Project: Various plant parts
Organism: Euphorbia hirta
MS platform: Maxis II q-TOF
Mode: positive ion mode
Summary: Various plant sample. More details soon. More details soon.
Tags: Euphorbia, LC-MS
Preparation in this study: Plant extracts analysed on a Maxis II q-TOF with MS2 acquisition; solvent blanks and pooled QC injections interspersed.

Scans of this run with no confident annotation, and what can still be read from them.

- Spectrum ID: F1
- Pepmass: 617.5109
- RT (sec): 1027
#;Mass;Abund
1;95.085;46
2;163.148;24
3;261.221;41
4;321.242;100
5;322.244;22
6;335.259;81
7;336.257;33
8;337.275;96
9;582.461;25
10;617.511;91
Best ion formula, uncertain: C39H69O5+.

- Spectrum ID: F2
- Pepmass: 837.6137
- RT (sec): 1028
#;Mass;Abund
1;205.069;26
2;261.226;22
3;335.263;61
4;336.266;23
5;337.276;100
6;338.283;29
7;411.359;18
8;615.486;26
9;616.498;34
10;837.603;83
Unknown.

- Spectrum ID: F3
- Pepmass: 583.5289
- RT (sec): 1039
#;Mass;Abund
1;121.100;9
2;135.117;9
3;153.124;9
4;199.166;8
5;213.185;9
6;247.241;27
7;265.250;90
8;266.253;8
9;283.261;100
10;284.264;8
No confident match or formula.

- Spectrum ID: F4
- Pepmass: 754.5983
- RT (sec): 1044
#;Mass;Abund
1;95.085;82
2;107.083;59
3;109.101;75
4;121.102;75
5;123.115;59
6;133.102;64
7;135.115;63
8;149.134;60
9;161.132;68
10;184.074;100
By mass alone: 109.101 C8H13+.

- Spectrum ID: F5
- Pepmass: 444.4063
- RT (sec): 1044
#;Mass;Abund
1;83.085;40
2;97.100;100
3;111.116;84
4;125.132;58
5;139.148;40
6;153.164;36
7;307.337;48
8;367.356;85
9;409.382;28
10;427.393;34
By mass alone: 153.164 C11H21+, 139.148 C10H19+, 125.132 C9H17+, 111.116 C8H15+, 97.100 C7H13+, 83.085 C6H11+.

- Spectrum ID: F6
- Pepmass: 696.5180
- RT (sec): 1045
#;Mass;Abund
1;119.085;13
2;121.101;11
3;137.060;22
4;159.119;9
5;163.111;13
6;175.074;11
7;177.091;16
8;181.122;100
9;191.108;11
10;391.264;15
By mass alone: 137.060 C8H9O2+, 119.085 C9H11+.

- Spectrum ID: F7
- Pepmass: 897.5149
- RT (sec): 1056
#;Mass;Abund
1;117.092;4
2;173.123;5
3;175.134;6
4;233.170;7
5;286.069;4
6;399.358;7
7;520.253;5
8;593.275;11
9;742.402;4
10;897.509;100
No confident match or formula.

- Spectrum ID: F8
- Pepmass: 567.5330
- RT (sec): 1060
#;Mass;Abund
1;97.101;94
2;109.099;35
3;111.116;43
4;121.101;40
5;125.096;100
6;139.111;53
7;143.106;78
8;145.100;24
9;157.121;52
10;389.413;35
Best ion formula, uncertain: C36H71O4+.
Fragment ions: 97.101 C7H13+ | 111.116 C8H15+ | 125.096 C8H13O+ | 139.111 C9H15O+ | 143.106 C8H15O2+ | 157.121 C9H17O2+ | 389.413 C28H53+

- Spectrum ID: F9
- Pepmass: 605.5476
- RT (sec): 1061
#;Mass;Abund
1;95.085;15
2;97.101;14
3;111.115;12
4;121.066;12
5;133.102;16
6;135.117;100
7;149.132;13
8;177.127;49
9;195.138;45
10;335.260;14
By mass alone: 97.101 C7H13+, 95.085 C7H11+. Tentative formulas, best first: C39H73O4+ 0.23.

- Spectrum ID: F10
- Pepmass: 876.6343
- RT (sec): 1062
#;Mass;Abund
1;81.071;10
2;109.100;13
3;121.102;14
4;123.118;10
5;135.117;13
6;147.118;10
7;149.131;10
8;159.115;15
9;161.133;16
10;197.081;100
No annotation.

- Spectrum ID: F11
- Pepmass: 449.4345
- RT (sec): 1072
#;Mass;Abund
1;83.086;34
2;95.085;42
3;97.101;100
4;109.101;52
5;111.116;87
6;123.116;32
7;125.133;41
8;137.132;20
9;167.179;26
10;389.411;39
Tentative formulas, best first: C30H57O2+ 0.72. Assuming C30H57O2+: fragment formulas: 167.179 C12H23+, 137.132 C10H17+, 125.133 C9H17+, 111.116 C8H15+, 109.101 C8H13+, 97.101 C7H13+, 95.085 C7H11+, 83.086 C6H11+.

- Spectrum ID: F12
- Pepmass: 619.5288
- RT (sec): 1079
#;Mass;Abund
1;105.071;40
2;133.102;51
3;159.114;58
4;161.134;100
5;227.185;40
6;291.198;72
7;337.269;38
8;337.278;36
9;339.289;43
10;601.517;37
Best ion formula, uncertain: C39H71O5+.

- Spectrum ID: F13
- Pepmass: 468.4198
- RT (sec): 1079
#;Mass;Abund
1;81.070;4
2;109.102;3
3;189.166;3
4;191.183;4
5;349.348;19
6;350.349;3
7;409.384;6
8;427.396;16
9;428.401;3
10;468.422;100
Unassigned.

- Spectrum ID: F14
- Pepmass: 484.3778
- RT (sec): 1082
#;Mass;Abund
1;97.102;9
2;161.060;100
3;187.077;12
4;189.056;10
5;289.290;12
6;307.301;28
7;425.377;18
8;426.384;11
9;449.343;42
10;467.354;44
Best ion formula, uncertain: C31H50NO3+.

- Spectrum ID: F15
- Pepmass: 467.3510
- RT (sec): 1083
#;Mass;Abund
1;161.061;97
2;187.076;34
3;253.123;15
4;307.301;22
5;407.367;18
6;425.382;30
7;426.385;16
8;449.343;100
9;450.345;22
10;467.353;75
Ion formula C31H47O3+; adduct and structure open.

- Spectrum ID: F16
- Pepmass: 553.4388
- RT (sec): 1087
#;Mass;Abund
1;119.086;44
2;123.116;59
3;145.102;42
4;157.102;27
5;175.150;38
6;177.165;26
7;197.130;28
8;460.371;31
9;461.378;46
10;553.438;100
C40H57O+; most likely C40H56O as [M+H]+. No structure assigned. A better scan would help confirm this.
Possible structures for C40H56O [M+H]+ (probability): beta-Cryptoxanthin, CC(C=CC=C(C)C=CC1=C(C)CCCC1(C)C)=CC=CC=C(C)C=CC=C(C)C=CC1=C(C)CC(O)CC1(C)C, p=0.07 | Mutatochrome, CC(C=CC=C(C)C=CC1=C(C)CCCC1(C)C)=CC=CC=C(C)C=CC=C(C)C1C=C2C(C)(C)CCCC2(C)O1, p=0.04 | beta-carotene 5,6-epoxide, CC(C=CC=C(C)C=CC1=C(C)CCCC1(C)C)=CC=CC=C(C)C=CC=C(C)C=CC12OC1(C)CCCC2(C)C, p=0.03 | none of these, p=0.86
Fragment ions: 119.086 C9H11+ | 461.378 C33H49O+ | 553.438 C40H57O+ (precursor)

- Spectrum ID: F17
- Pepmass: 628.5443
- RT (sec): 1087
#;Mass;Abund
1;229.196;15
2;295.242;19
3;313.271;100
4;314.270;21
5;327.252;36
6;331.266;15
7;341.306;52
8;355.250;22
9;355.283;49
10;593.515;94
Not annotated.

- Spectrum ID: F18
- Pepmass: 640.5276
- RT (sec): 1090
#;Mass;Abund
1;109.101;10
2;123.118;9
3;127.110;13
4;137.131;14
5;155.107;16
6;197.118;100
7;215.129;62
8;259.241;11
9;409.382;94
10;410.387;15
By mass alone: 109.101 C8H13+.

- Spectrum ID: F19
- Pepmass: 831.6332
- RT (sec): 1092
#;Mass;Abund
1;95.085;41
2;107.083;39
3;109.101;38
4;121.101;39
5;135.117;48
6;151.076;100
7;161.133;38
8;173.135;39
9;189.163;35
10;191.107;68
By mass alone: 151.076 C9H11O2+, 109.101 C8H13+, 95.085 C7H11+.

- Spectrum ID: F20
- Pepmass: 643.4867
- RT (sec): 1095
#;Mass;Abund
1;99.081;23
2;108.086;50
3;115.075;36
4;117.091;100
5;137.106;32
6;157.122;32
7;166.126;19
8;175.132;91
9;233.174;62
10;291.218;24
By mass alone: 157.122 C9H17O2+, 137.106 C8H13N2+, 117.091 C6H13O2+.

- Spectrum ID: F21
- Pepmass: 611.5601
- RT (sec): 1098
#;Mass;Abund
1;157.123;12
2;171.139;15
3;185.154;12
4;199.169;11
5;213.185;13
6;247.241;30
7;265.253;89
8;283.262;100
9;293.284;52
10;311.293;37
Best ion formula, uncertain: C38H75O5+.
Fragment ions: 185.154 C11H21O2+ | 199.169 C12H23O2+ | 213.185 C13H25O2+ | 247.241 C18H31+ | 283.262 C18H35O2+ | 293.284 C20H37O+ | 311.293 C20H39O2+

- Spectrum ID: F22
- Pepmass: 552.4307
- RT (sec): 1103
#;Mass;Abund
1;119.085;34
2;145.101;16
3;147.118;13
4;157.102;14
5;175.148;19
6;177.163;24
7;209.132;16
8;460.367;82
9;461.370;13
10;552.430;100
By mass alone: 145.101 C11H13+, 119.085 C9H11+.

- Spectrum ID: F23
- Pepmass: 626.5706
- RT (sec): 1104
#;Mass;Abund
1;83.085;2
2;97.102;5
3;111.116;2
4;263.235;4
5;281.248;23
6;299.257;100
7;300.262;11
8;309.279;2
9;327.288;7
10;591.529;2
Best ion formula, uncertain: C38H76NO5+.
Fragment ions: 97.102 C7H13+ | 263.235 C18H31O+ | 281.248 C18H33O2+ | 299.257 C18H35O3+ | 327.288 C20H39O3+

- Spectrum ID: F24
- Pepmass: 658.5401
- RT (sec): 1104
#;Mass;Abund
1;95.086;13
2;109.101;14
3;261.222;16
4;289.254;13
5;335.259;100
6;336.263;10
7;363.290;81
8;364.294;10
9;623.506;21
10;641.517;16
Ion formula C41H72NO5+; adduct and structure open.

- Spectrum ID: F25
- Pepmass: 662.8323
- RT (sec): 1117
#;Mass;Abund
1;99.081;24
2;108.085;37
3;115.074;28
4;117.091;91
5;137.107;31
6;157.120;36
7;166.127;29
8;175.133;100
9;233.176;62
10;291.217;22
By mass alone: 137.107 C8H13N2+, 117.091 C6H13O2+, 99.081 C6H11O+.

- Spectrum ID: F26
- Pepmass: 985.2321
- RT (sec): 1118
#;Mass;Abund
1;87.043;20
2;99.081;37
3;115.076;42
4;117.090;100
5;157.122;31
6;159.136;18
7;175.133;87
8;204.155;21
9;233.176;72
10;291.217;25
By mass alone: 157.122 C9H17O2+, 117.090 C6H13O2+, 99.081 C6H11O+, 87.043 C4H7O2+.

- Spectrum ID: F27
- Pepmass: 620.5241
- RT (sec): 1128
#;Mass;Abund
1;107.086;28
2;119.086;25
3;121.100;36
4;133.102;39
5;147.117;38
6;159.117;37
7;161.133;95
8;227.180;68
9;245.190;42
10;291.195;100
Best ion formula, uncertain: C38H70NO5+.
Fragment ions: 107.086 C8H11+ | 147.117 C11H15+ | 159.117 C12H15+ | 227.180 C17H23+ | 245.190 C17H25O+ | 291.195 C18H27O3+

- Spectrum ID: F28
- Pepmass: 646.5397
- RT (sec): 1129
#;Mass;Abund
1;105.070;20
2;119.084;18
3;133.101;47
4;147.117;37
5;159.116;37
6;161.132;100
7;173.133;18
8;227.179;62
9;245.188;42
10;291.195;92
Best ion formula, uncertain: C40H72NO5+.
Fragment ions: 105.070 C8H9+ | 119.084 C9H11+ | 147.117 C11H15+ | 159.116 C12H15+ | 173.133 C13H17+ | 227.179 C17H23+ | 291.195 C18H27O3+

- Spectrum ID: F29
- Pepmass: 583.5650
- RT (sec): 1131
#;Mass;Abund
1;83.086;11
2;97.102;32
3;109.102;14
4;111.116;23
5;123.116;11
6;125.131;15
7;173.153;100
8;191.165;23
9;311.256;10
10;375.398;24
Best ion formula, uncertain: C37H75O4+.
Fragment ions: 83.086 C6H11+ | 97.102 C7H13+ | 109.102 C8H13+ | 111.116 C8H15+ | 125.131 C9H17+ | 173.153 C10H21O2+ | 191.165 C10H23O3+ | 311.256 C19H35O3+

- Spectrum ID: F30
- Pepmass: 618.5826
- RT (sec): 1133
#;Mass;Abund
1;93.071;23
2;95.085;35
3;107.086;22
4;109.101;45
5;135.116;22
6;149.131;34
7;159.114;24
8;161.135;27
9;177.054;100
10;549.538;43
By mass alone: 109.101 C8H13+, 107.086 C8H11+.

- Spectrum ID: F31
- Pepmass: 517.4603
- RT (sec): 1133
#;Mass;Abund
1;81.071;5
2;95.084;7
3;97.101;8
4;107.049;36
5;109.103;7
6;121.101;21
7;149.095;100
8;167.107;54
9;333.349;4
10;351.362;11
By mass alone: 107.049 C7H7O+, 97.101 C7H13+.

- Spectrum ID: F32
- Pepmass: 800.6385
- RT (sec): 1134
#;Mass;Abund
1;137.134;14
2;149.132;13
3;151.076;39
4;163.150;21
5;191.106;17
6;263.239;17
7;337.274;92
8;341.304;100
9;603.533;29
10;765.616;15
Unassigned.

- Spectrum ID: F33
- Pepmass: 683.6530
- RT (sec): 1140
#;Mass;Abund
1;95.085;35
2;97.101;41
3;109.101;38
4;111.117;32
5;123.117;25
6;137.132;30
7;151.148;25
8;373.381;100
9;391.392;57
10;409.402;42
Best ion formula, uncertain: C46H84NO2+. The selected precursor is its M+1 isotope peak.

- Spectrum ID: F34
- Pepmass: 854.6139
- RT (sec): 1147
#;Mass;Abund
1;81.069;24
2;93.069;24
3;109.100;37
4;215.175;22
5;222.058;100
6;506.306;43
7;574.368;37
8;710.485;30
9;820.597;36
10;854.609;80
By mass alone: 93.069 C7H9+.
